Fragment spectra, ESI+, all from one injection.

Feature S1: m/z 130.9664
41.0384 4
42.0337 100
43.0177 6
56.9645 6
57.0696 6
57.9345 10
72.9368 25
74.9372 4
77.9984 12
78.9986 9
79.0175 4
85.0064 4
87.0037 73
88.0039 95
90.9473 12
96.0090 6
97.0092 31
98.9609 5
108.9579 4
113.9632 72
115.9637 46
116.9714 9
No annotation. Retention 416 s. CE 35.

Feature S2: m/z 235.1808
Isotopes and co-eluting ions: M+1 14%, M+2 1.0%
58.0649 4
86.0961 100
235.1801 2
C14H23N2O+; most likely C14H22N2O as [M+H]+. No structure assigned. Retention 416 s. CE 35.
Assigned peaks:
235.1801 = precursor
86.0961 = C5H12N+ (C9H11NO lost)

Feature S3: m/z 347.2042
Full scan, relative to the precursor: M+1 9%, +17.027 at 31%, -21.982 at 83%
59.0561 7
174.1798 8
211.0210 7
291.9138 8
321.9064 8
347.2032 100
The ion is C15H32NaO7+. This ion alone may not settle the call. Retention 416 s. CE 35.

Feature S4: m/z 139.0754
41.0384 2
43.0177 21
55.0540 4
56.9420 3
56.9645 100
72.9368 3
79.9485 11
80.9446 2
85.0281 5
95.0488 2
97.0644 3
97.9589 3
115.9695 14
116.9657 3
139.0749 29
Tentative composition C8H11O2+. This spectrum alone may not be enough to confirm it. Some main peaks are unassigned, so the spectrum may be mixed. The spectrum may be mixed. Retention 419 s. CE 35.

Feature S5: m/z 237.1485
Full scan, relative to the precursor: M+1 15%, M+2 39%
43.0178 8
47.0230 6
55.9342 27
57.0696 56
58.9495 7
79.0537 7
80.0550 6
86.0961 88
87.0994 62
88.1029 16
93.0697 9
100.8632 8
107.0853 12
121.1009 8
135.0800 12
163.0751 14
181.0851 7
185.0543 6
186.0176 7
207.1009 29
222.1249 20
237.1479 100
Unknown. Retention 419 s. CE 35.

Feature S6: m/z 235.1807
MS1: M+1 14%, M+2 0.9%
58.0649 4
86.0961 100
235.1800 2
C14H23N2O+; most likely C14H22N2O as [M+H]+. No structure assigned. Retention 420 s. CE 35.
Assigned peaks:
235.1800 = precursor
86.0961 = C5H12N+ (C9H11NO lost)

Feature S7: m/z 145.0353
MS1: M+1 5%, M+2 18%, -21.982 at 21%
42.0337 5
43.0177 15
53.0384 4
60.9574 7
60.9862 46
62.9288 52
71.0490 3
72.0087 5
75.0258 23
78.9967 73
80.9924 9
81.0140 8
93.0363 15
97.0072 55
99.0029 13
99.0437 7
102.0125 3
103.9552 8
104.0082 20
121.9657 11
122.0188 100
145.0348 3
Not annotated. Retention 421 s. CE 35.

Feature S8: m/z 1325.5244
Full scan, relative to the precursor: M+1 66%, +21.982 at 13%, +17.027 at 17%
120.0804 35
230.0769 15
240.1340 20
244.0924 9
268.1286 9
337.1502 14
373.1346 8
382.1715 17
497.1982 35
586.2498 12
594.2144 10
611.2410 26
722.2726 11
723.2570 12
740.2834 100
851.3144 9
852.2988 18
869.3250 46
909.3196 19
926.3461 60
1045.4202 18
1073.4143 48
Unknown. Retention 422 s. CE 35.

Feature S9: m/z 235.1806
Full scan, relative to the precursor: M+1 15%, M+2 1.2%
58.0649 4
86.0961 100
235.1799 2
C14H23N2O+; most likely C14H22N2O as [M+H]+. No structure assigned. Retention 424 s. CE 35.
Assigned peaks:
235.1799 = precursor
86.0961 = C5H12N+ (C9H11NO lost)

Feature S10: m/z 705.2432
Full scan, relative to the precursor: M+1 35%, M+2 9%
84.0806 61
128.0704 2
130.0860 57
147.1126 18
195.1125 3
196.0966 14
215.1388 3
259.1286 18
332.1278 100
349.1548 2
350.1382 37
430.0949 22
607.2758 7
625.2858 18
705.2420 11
Ranked ion formulas (unconfirmed): C32H41N4O12S+ 0.09. Retention 426 s. CE 35.

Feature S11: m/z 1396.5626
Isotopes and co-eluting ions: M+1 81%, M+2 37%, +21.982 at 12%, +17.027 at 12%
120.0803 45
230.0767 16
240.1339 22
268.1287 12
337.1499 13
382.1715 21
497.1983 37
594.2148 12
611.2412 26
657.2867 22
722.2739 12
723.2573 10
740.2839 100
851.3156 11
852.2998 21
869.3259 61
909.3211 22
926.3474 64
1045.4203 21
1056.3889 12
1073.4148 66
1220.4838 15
Unknown. Retention 427 s. CE 35.

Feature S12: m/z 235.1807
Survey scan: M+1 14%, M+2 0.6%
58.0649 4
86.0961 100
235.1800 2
C14H23N2O+; most likely C14H22N2O as [M+H]+. No structure assigned. Retention 428 s. CE 35.
Assigned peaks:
235.1800 = precursor
86.0961 = C5H12N+ (C9H11NO lost)

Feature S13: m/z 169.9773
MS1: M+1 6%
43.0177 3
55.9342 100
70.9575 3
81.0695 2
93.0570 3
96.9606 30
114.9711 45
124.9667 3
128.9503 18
Likely inorganic or metal-containing ion. Retention 428 s. CE 35.

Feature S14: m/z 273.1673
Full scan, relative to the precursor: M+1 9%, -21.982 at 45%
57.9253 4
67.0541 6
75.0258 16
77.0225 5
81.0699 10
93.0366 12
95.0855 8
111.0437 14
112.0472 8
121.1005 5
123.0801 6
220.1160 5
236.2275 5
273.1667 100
C12H26NaO5+; most likely C12H26O5 as [M+Na]+. No structure assigned. Class: Organooxygen compounds. This ion alone may not settle the call. Retention 429 s. CE 35.
Assigned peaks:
273.1667 = precursor
123.0801 = C8H11O+ (C4H15NaO4 lost)
121.1005 = C9H13+ (C3H13NaO5 lost)
111.0437 = C6H7O2+ (C6H19NaO3 lost)
95.0855 = C7H11+ (C5H15NaO5 lost)
81.0699 = C6H9+ (C6H17NaO5 lost)
77.0225 = C2H5O3+ (C10H21NaO2 lost)
67.0541 = C5H7+

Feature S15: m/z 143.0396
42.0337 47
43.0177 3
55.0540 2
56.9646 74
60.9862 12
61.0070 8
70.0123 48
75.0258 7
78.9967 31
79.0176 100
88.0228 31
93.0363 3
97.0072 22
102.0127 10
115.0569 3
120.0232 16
Not annotated. Retention 429 s. CE 35.

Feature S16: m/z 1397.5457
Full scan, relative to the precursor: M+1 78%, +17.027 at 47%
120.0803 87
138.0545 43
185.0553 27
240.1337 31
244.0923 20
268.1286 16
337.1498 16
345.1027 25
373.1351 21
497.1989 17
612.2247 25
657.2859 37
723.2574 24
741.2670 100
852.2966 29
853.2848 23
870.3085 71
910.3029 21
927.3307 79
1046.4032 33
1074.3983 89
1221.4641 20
Unknown. Retention 430 s. CE 35.

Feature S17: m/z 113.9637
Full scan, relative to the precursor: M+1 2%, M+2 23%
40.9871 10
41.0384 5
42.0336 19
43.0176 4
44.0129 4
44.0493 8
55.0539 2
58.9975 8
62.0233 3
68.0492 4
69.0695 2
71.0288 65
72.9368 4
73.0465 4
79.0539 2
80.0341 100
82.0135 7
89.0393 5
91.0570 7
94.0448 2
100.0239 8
No annotation. Retention 431 s. CE 35.

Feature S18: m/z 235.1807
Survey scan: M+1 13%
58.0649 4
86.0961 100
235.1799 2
C14H23N2O+; most likely C14H22N2O as [M+H]+. No structure assigned. Retention 432 s. CE 35.
Assigned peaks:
235.1799 = precursor
86.0961 = C5H12N+ (C9H11NO lost)

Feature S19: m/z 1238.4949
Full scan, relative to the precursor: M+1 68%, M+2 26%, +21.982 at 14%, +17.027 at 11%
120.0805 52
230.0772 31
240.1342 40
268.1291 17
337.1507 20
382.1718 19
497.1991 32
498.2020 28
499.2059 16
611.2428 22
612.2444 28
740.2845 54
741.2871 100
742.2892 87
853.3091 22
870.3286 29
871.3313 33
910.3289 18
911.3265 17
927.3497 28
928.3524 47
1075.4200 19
No annotation. Retention 433 s. CE 35.

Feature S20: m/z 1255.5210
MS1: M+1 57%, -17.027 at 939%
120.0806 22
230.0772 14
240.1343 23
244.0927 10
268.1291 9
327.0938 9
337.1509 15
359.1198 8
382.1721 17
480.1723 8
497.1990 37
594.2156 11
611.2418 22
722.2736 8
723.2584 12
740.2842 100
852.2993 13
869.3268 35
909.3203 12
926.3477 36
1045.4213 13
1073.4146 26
Unknown. Retention 434 s. CE 35.

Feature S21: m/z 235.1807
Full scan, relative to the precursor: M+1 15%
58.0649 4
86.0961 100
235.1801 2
C14H23N2O+; most likely C14H22N2O as [M+H]+. No structure assigned. Retention 436 s. CE 35.
Assigned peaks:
235.1801 = precursor
86.0961 = C5H12N+ (C9H11NO lost)

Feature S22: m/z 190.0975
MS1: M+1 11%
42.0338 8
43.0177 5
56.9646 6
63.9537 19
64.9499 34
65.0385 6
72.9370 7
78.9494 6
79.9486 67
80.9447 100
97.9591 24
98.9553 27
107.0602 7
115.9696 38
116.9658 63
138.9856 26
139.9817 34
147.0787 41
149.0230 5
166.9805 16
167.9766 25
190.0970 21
Tentative composition C10H12N3O+. This spectrum alone may not be enough to confirm it. Some main peaks are unassigned, so the spectrum may be mixed. Retention 436 s. CE 35.

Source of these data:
Species: Homo sapiens
Instrument: Thermo Orbitrap Fusion Lumos Tribrid
Treatment: CD19 CAR T cell therapy
Material: bone marrow serum
Clinical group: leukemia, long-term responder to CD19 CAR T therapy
Method: reversed-phase positive
Time: day 28 after CAR T infusion
Sample: outcome: Long-term responders
Dataset: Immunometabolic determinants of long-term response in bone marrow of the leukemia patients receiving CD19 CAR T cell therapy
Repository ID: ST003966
